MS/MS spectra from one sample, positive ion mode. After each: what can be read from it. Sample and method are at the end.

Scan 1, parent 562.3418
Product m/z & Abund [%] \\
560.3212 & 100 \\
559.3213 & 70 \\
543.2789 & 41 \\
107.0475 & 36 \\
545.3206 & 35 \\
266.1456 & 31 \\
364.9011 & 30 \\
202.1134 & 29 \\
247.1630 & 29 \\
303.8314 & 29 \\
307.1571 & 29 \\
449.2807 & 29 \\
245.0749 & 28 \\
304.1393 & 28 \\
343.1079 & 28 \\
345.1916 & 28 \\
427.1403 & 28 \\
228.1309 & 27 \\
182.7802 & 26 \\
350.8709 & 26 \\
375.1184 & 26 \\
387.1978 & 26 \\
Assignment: No confident match or formula. tR 4.6 min.

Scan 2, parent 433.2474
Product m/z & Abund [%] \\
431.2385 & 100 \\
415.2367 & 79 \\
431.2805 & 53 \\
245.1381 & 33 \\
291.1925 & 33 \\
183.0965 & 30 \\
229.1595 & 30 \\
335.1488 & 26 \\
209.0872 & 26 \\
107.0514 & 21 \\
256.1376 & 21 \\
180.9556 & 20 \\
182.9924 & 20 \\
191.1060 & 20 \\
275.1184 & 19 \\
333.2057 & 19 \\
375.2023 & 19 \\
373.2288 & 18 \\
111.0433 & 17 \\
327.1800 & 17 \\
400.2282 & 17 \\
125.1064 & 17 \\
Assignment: Fragments with one fitting formula: 125.1064 C7H13N2+, 111.0433 C6H7O2+. tR 4.6 min.

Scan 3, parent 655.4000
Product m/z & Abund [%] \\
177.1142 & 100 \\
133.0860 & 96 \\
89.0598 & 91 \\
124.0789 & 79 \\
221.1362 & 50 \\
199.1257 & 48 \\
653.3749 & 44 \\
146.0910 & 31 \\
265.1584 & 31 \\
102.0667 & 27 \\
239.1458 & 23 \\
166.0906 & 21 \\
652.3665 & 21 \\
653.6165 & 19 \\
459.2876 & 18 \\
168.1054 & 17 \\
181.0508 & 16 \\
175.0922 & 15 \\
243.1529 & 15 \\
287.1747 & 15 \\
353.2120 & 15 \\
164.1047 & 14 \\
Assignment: Fragments with one fitting formula: 146.0910 C5H12N3O2+, 89.0598 C4H9O2+. Possible markers: 89.0598 (polyethylene glycol unit). tR 4.1 min.
